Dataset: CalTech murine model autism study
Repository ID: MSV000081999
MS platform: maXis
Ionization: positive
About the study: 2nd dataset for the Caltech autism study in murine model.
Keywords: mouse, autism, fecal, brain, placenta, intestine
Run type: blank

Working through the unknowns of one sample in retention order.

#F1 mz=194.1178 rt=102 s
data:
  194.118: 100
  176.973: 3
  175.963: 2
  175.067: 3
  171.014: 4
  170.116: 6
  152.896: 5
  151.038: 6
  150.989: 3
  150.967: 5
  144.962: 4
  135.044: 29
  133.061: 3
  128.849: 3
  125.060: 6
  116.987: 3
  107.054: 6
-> Best ion formula, uncertain: C11H16NO2+.

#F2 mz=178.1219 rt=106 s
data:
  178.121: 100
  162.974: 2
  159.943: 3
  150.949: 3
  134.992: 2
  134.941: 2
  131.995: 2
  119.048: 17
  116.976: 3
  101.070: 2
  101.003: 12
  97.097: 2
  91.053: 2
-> Best ion formula, uncertain: C11H16NO+.

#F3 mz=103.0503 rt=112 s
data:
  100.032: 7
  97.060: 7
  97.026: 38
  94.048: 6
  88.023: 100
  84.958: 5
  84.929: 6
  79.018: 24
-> Best ion formula, uncertain: C3H7N2O2+. A better scan would help confirm this. Some main peaks are unassigned, so the spectrum may be mixed.

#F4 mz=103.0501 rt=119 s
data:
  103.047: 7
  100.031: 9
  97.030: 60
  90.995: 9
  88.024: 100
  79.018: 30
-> Best ion formula, uncertain: C3H7N2O2+. Some main peaks are unassigned, so the spectrum may be mixed.

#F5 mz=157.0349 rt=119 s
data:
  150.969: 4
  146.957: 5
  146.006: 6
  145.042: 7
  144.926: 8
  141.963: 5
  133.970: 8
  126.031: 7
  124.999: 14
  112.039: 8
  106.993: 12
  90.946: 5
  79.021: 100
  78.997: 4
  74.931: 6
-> The ion is C4H13O2S2+. A better scan would help confirm this.
Peak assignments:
79.021: C2H7OS+ loss of C2H6OS

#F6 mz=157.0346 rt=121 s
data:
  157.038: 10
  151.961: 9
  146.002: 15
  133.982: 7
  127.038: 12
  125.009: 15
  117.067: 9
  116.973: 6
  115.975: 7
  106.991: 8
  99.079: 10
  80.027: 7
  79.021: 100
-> Best ion formula, uncertain: C4H13O2S2+.
Peak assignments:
125.009: C3H9OS2+ loss of CH4O
79.021: C2H7OS+ loss of C2H6OS

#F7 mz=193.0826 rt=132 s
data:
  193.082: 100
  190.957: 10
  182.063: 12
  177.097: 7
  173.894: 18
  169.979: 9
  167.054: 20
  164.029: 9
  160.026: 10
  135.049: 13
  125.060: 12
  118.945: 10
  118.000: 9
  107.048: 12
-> Best ion formula, uncertain: C9H14NaO3+. This ion alone may not settle the call.

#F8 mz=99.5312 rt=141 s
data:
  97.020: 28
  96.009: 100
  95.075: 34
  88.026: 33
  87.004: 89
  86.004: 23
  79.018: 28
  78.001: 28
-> No annotation.

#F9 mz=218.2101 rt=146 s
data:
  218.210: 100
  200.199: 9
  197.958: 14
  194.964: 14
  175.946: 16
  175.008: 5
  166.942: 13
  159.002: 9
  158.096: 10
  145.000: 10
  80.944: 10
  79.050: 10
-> Best ion formula, uncertain: C12H28NO2+. A better scan would help confirm this.

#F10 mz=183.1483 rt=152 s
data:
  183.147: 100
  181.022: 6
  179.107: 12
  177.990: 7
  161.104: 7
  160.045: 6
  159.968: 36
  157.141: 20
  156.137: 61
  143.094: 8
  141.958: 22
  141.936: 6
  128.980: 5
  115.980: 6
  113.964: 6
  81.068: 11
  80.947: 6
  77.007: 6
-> The ion is C10H19N2O+. A better scan would help confirm this.

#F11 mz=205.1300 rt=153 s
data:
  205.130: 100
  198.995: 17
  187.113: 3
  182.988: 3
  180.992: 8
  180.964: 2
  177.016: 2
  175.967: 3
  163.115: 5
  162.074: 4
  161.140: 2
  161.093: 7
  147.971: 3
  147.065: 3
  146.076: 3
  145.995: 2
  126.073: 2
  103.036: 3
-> The ion is C10H18N2NaO+. A better scan would help confirm this.

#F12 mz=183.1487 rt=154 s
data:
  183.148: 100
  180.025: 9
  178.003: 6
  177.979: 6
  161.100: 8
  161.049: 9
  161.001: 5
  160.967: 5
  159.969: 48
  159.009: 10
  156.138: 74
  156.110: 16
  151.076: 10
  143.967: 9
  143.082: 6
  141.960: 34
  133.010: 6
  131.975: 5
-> Best ion formula, uncertain: C10H19N2O+.

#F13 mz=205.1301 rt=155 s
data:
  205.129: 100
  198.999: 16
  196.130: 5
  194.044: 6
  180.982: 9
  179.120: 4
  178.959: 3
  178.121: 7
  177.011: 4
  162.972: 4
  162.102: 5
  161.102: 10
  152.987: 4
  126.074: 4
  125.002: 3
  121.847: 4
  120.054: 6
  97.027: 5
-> The ion is C10H18N2NaO+. A better scan would help confirm this.

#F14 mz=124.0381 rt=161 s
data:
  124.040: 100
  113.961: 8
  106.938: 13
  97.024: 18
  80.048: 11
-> Best ion formula, uncertain: C6H6NO2+. A better scan would help confirm this.

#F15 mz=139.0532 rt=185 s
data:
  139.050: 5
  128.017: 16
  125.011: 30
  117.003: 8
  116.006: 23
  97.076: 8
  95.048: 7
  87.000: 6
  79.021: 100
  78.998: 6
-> Ion C3H11N2O2S+, likely [M+H]+ of C3H10N2O2S; structure open. A better scan would help confirm this.
Peak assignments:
87.000: C2H3N2S+ loss of CH8O2
79.021: C2H7OS+ loss of CH4N2O

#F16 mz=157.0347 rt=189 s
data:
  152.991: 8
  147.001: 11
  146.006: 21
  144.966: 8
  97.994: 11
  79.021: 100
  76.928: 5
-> Best ion formula, uncertain: C4H13O2S2+. A better scan would help confirm this.
Peak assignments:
79.021: C2H7OS+ loss of C2H6OS

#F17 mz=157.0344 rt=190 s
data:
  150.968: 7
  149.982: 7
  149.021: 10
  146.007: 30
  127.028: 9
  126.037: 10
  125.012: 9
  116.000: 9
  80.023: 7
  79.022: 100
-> Best ion formula, uncertain: C4H13O2S2+.
Peak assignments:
79.022: C2H7OS+ loss of C2H6OS

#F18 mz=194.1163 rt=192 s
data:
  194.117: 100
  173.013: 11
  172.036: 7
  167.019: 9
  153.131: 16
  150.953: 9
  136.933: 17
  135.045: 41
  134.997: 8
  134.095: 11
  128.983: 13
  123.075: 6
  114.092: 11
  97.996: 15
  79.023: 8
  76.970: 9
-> The ion is C11H16NO2+. A better scan would help confirm this.

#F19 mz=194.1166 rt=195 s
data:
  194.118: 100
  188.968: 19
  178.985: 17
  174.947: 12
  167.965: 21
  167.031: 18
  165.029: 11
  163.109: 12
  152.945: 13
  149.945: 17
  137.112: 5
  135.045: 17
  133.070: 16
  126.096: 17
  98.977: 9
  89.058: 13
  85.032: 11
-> Best ion formula, uncertain: C11H16NO2+. A better scan would help confirm this. Some main peaks are unassigned, so the spectrum may be mixed.

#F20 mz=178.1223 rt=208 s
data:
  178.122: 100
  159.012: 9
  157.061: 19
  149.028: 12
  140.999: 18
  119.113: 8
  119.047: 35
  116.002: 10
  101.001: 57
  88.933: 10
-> Best ion formula, uncertain: C11H16NO+. A better scan would help confirm this. Some main peaks are unassigned, so the spectrum may be mixed.

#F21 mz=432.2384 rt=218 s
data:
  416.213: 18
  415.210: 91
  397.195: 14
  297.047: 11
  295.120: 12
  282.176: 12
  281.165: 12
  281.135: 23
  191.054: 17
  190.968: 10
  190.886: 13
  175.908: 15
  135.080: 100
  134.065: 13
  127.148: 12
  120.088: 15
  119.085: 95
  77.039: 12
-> Best ion formula, uncertain: C24H34NO6+.
Peak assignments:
415.210: C24H31O6+ loss of NH3
191.054: C7H11O6+
135.080: C9H11O+
127.148: C9H19+
119.085: C9H11+
77.039: C6H5+

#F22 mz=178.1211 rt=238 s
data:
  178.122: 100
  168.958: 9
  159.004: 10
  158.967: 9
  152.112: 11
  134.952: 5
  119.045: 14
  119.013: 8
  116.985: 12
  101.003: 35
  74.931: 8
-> Best ion formula, uncertain: C11H16NO+. A better scan would help confirm this.

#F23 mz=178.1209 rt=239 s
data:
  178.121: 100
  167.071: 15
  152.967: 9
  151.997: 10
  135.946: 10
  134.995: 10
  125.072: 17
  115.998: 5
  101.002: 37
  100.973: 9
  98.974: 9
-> Best ion formula, uncertain: C11H16NO+. A better scan would help confirm this.

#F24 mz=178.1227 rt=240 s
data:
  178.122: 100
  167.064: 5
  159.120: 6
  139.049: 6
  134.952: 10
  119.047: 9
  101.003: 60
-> The ion is C11H16NO+. A better scan would help confirm this.

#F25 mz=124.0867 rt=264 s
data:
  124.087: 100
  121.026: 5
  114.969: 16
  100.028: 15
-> Ion C6H10N3+, likely [M+H]+ of C6H9N3; structure open.
